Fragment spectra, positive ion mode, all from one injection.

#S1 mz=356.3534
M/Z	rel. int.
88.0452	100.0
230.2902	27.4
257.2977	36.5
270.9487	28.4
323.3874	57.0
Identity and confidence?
Composition C22H46NO2+; not identified further. Much of the strong signal is not assigned to this ion. Retention time: 664 s.

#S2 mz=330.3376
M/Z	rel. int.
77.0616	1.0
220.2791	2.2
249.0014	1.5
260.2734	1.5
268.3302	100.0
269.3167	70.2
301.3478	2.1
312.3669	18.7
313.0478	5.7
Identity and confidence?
Ion formula probably C20H44NO2+. Much of the strong signal is not assigned to this ion. Retention time: 667 s.

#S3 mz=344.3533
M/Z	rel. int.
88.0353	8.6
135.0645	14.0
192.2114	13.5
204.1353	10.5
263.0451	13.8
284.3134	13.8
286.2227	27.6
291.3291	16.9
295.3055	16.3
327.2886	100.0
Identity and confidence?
Ion formula probably C21H46NO2+. This scan alone may not settle the call. Much of the strong signal is not assigned to this ion. Retention time: 667 s.

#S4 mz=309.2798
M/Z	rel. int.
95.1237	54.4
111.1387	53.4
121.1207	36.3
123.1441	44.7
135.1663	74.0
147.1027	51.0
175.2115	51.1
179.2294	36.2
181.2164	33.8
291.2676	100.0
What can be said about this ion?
Composition C20H37O2+; not identified further. Much of the strong signal is not assigned to this ion. Retention time: 668 s.

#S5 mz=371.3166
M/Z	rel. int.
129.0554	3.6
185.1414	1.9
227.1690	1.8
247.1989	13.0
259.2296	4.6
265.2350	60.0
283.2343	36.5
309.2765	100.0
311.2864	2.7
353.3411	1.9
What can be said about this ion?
Ion formula probably C22H43O4+. This scan alone may not settle the call. Retention time: 670 s.

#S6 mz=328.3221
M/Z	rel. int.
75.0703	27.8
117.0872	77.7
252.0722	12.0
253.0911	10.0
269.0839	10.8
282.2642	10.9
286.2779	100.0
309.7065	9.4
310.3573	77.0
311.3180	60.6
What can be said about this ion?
Ion formula probably C20H42NO2+. Much of the strong signal is not assigned to this ion. Retention time: 671 s.

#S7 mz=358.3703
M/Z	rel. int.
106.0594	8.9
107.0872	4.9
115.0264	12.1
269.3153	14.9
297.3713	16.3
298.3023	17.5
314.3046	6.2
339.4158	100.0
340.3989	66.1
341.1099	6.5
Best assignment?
Composition C22H48NO2+; not identified further. This scan alone may not settle the call. Retention time: 672 s.

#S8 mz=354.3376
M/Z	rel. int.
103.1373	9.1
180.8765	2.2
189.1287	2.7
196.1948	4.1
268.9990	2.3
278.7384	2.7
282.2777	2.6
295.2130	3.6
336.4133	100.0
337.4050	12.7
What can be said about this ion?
Ion formula probably C22H44NO2+. This scan alone may not settle the call. Much of the strong signal is not assigned to this ion. Retention time: 673 s.

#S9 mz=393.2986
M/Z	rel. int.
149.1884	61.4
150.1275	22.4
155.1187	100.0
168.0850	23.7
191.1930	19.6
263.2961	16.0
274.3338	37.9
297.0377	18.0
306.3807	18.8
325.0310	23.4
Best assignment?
Ion formula probably C22H42NaO4+. Another ion of the same compound would help confirm this. Much of the strong signal is not assigned to this ion. Retention time: 674 s.

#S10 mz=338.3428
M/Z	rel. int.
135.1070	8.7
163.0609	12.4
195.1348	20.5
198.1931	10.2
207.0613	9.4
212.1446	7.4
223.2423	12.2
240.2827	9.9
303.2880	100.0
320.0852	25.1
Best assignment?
Ion formula probably C22H44NO+. This scan alone may not settle the call. Much of the strong signal is not assigned to this ion. Retention time: 675 s.

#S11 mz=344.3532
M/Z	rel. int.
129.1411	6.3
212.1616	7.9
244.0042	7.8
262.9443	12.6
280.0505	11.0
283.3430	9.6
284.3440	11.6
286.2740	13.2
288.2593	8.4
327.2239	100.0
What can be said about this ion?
Ion formula probably C21H46NO2+. Much of the strong signal is not assigned to this ion. Retention time: 677 s.

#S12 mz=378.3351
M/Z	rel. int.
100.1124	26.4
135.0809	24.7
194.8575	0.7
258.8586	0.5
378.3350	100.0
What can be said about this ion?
Ion formula probably C22H45NNaO2+. Another ion of the same compound would help confirm this. Confidence 0.75. Retention time: 678 s.
Peak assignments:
  100.1124 C6H14N+
  378.3350 precursor

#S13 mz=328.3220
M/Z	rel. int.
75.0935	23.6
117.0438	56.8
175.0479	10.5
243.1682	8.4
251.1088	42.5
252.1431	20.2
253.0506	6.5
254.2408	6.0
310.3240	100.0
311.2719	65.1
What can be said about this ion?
Ion formula probably C20H42NO2+. Much of the strong signal is not assigned to this ion. Retention time: 681 s.

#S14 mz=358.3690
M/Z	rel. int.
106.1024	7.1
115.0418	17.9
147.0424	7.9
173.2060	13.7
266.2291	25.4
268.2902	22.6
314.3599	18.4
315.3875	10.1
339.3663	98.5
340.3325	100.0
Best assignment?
Ion formula probably C22H48NO2+. Retention time: 682 s.

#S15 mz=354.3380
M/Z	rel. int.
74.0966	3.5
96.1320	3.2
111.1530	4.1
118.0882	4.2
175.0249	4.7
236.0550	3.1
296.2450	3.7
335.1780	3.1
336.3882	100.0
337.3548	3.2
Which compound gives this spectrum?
Ion formula probably C22H44NO2+. This scan alone may not settle the call. Much of the strong signal is not assigned to this ion. Retention time: 683 s.

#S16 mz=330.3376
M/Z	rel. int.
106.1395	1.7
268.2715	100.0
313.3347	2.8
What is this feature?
Ion formula probably C20H44NO2+. Much of the strong signal is not assigned to this ion. Retention time: 687 s.

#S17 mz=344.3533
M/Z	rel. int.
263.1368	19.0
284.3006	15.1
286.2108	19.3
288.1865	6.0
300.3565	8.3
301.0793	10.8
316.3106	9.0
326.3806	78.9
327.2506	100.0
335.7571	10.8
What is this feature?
Ion formula probably C21H46NO2+. This scan alone may not settle the call. Much of the strong signal is not assigned to this ion. Retention time: 688 s.

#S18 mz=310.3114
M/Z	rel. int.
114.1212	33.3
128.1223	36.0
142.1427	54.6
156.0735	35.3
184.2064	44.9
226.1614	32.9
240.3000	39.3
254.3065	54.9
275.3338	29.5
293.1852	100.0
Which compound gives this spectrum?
Ion formula probably C20H40NO+. Much of the strong signal is not assigned to this ion. Retention time: 689 s.

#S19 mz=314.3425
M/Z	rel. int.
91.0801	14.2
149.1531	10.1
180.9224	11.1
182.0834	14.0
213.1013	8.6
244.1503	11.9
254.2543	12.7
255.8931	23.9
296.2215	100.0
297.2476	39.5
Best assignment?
Ion formula probably C20H44NO+. This scan alone may not settle the call. Much of the strong signal is not assigned to this ion. Retention time: 690 s.

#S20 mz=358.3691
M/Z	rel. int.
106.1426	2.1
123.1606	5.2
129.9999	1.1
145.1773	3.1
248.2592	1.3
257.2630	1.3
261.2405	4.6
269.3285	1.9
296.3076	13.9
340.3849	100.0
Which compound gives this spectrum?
Ion formula probably C22H48NO2+. Much of the strong signal is not assigned to this ion. Retention time: 692 s.

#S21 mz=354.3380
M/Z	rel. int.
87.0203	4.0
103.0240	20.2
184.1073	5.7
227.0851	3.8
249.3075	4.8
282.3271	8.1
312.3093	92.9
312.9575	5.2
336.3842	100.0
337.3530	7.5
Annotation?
Ion formula probably C22H44NO2+. Much of the strong signal is not assigned to this ion. Retention time: 693 s.

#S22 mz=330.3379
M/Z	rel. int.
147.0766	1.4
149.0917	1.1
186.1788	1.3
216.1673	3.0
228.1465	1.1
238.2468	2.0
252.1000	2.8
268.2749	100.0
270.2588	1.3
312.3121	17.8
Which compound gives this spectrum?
Ion formula probably C20H44NO2+. Retention time: 697 s.

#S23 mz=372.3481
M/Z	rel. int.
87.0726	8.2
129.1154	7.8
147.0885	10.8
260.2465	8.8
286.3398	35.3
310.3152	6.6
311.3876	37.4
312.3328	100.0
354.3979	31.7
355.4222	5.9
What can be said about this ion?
Ion formula probably C22H46NO3+. Much of the strong signal is not assigned to this ion. Retention time: 700 s.

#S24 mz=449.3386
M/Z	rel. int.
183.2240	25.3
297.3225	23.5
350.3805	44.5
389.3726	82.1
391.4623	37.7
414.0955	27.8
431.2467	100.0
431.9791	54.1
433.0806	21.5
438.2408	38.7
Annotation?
Ion formula probably C26H45N2O4+. This scan alone may not settle the call. Much of the strong signal is not assigned to this ion. Retention time: 701 s.

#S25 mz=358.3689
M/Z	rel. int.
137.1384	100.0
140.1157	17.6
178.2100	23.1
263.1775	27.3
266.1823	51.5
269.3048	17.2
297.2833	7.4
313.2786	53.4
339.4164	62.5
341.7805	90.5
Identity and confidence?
Ion formula probably C22H48NO2+. Retention time: 702 s.

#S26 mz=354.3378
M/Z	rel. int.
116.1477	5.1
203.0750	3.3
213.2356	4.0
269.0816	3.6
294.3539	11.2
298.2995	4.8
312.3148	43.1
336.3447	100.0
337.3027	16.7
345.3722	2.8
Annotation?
Ion formula probably C22H44NO2+. This scan alone may not settle the call. Much of the strong signal is not assigned to this ion. Retention time: 702 s.

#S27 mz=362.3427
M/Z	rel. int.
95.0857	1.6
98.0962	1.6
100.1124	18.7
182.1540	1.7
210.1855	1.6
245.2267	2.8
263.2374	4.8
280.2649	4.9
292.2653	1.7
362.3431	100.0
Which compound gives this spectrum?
A weak lead: FA 18:2 amide of cyclohexylamine, C24H43NO, [M+H]+. Confidence 0.64. Retention time: 703 s.
Peak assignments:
  95.0857 C7H11+
  98.0962 C6H12N+
  100.1124 C6H14N+
  182.1540 C11H20NO+
  210.1855 C13H24NO+
  245.2267 C18H29+
  263.2374 C18H31O+ (loss of C6H13N)
  280.2649 C18H34NO+ (loss of C6H10)
  292.2653 C19H34NO+ (loss of C5H10)
  362.3431 precursor

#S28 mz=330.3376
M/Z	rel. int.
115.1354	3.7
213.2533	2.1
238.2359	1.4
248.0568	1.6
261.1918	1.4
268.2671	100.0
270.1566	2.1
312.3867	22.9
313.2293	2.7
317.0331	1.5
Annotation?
Ion formula probably C20H44NO2+. Much of the strong signal is not assigned to this ion. Retention time: 707 s.

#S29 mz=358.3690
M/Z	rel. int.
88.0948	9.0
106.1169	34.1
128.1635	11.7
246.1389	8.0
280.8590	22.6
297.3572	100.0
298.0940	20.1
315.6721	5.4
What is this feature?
Ion formula probably C22H48NO2+. Retention time: 712 s.

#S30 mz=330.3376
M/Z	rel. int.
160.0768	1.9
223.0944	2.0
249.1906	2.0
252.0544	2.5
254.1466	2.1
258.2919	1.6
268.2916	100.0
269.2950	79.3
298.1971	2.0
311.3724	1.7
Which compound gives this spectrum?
Ion formula probably C20H44NO2+. This scan alone may not settle the call. Much of the strong signal is not assigned to this ion. Retention time: 716 s.

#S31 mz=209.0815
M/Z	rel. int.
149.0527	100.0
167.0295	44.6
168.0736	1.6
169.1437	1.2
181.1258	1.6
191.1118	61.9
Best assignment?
Ion formula probably C11H13O4+. This scan alone may not settle the call. Much of the strong signal is not assigned to this ion. Retention time: 717 s.

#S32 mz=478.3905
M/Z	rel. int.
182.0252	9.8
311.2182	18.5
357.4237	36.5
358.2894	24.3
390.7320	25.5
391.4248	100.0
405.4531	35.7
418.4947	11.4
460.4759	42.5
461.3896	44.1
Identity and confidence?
Ion formula probably C29H52NO4+. Much of the strong signal is not assigned to this ion. Retention time: 719 s.

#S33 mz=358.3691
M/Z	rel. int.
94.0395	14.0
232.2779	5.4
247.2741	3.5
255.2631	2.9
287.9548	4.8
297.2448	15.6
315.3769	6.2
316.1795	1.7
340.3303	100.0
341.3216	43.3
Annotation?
Ion formula probably C22H48NO2+. Retention time: 721 s.

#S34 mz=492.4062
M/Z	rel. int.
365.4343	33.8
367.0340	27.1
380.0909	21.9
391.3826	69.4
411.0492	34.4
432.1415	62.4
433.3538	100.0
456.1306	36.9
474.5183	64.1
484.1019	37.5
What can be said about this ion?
Ion formula probably C30H54NO4+. This scan alone may not settle the call. Much of the strong signal is not assigned to this ion. Retention time: 721 s.

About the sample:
Species: Homo sapiens
MS platform: LTQ Orbitrap Velos
Time: 48 h
Strain: HEK293T
Treatment: viral protein S plasmid
Material: cells
Title: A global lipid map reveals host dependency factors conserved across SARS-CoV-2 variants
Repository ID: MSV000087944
